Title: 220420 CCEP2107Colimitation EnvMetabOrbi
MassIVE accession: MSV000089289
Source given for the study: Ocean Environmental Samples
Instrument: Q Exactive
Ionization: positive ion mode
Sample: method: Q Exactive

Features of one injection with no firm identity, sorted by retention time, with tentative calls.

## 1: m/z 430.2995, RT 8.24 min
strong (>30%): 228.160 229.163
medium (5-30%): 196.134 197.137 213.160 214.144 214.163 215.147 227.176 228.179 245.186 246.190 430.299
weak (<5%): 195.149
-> Composition C22H41N2O6+; not identified further. The selected precursor is its M+1 isotope peak.

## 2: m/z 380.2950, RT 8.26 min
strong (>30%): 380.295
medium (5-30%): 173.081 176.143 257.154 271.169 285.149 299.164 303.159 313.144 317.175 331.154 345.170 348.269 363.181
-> Tentative composition C26H38NO+.

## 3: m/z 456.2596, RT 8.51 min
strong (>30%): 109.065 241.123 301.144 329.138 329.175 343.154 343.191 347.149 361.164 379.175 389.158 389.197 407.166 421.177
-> Ion C23H38NO8+, likely [M+NH4]+ of C23H34O8; structure open.

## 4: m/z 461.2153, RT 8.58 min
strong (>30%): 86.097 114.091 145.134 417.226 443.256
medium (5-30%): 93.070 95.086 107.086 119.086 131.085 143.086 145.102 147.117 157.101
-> Losses from the precursor: CO2 to 417.226. By mass alone: 147.117 C11H15+, 145.134 C7H17N2O+, 145.102 C11H13+, 143.086 C11H11+, 131.085 C10H11+, 119.086 C9H11+, 114.091 C6H12NO+, 107.086 C8H11+, 95.086 C7H11+, 93.070 C7H9+, 86.097 C5H12N+. Commonly read as 86.097 (leucine or isoleucine immonium), though other structures fit. Tentative formulas, best first: C21H29N6O6+ (score 0.17, explains 86%). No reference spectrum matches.

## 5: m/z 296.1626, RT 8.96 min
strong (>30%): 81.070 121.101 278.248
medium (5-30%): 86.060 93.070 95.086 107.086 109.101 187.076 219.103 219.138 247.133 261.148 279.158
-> By mass alone: 121.101 C9H13+, 109.101 C8H13+, 107.086 C8H11+, 95.086 C7H11+, 93.070 C7H9+, 86.060 C4H8NO+, 81.070 C6H9+. No confident formula. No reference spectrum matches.

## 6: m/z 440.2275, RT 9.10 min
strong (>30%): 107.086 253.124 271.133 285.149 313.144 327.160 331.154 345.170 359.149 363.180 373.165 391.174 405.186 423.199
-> Ion C22H34NO8+, likely [M+NH4]+ of C22H30O8; structure open.
Fragment ions: 373.165 C21H25O6+; 363.180 C20H27O6+; 359.149 C20H23O6+; 345.170 C20H25O5+; 331.154 C19H23O5+; 327.160 C20H23O4+; 313.144 C19H21O4+; 107.086 C8H11+

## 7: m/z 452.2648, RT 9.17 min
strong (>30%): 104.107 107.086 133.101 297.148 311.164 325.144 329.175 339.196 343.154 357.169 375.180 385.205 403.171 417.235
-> Composition C24H38NO7+; not identified further.
Fragment ions: 375.180 C21H27O6+; 357.169 C21H25O5+; 339.196 C22H27O3+; 133.101 C10H13+; 107.086 C8H11+

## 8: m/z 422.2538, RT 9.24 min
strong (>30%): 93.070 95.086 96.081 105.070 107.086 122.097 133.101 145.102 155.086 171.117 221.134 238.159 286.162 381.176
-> Tentative composition C23H36NO6+.
Fragment ions: 221.134 C17H17+; 171.117 C13H15+; 155.086 C12H11+; 145.102 C11H13+; 133.101 C10H13+; 107.086 C8H11+; 105.070 C8H9+; 95.086 C7H11+; 93.070 C7H9+

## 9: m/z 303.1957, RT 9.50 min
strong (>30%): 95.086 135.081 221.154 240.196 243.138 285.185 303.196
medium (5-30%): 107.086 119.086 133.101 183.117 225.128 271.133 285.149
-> Composition C19H27O3+; not identified further.
Fragment ions: 303.196 C19H27O3+ (precursor); 285.185 C19H25O2+; 243.138 C16H19O2+; 225.128 C16H17O+; 221.154 C14H21O2+; 183.117 C14H15+; 135.081 C9H11O+; 133.101 C10H13+; 119.086 C9H11+; 107.086 C8H11+; 95.086 C7H11+

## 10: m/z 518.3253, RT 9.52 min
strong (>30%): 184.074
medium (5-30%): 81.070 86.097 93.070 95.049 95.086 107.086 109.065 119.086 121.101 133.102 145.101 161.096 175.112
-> Ion C26H49NO7P+, likely [M+H]+ of C26H48NO7P; structure open. Likely class: Glycerophospholipids. A better scan would help confirm this.
Fragment ions: 184.074 C5H15NO4P+; 175.112 C12H15O+; 161.096 C11H13O+; 145.101 C11H13+; 133.102 C10H13+; 121.101 C9H13+; 119.086 C9H11+; 109.065 C7H9O+; 107.086 C8H11+; 95.086 C7H11+; 95.049 C6H7O+; 93.070 C7H9+; 86.097 C5H12N+; 81.070 C6H9+

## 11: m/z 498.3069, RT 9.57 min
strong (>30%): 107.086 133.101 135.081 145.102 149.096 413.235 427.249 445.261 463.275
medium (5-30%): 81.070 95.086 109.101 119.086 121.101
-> Ion C26H44NO8+, likely [M+NH4]+ of C26H40O8; structure open.
Fragment ions: 427.249 C26H35O5+; 149.096 C10H13O+; 145.102 C11H13+; 135.081 C9H11O+; 133.101 C10H13+; 121.101 C9H13+; 119.086 C9H11+; 109.101 C8H13+; 107.086 C8H11+; 95.086 C7H11+; 81.070 C6H9+

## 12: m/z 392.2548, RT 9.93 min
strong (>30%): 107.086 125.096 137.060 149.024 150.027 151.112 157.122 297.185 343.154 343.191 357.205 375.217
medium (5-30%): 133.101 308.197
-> Tentative composition C21H34N3O4+. Another ion of the same compound would help confirm this.
Fragment ions: 308.197 C16H26N3O3+; 297.185 C20H25O2+; 157.122 C9H17O2+; 151.112 C10H15O+; 149.024 C8H5O3+; 137.060 C8H9O2+; 133.101 C10H13+; 125.096 C8H13O+; 107.086 C8H11+

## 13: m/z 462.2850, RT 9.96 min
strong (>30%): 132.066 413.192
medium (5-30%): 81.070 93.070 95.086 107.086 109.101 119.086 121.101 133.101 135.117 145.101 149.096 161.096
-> Tentative composition C26H40NO6+.
Fragment ions: 161.096 C11H13O+; 149.096 C10H13O+; 145.101 C11H13+; 135.117 C10H15+; 133.101 C10H13+; 132.066 C5H10NO3+; 121.101 C9H13+; 119.086 C9H11+; 109.101 C8H13+; 107.086 C8H11+; 95.086 C7H11+; 93.070 C7H9+; 81.070 C6H9+

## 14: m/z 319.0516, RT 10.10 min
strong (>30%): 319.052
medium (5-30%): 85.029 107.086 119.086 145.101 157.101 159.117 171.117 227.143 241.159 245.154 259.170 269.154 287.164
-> By mass alone: 107.086 C8H11+, 85.029 C4H5O2+. No confident formula. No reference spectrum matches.

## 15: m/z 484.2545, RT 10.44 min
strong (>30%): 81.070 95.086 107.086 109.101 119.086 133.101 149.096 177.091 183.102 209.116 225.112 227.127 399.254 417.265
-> Tentative composition C24H38NO9+.
Fragment ions: 225.112 C12H17O4+; 183.102 C10H15O3+; 177.091 C11H13O2+; 149.096 C10H13O+; 133.101 C10H13+; 119.086 C9H11+; 109.101 C8H13+; 107.086 C8H11+; 95.086 C7H11+; 81.070 C6H9+

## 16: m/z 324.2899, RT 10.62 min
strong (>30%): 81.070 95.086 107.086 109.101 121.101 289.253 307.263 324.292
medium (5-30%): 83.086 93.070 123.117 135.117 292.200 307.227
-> Ion C20H38NO2+, likely [M+NH4]+ of C20H34O2; structure open.
Fragment ions: 324.292 C20H38NO2+ (precursor); 307.263 C20H35O2+; 289.253 C20H33O+; 135.117 C10H15+; 123.117 C9H15+; 121.101 C9H13+; 109.101 C8H13+; 107.086 C8H11+; 95.086 C7H11+; 93.070 C7H9+; 83.086 C6H11+; 81.070 C6H9+
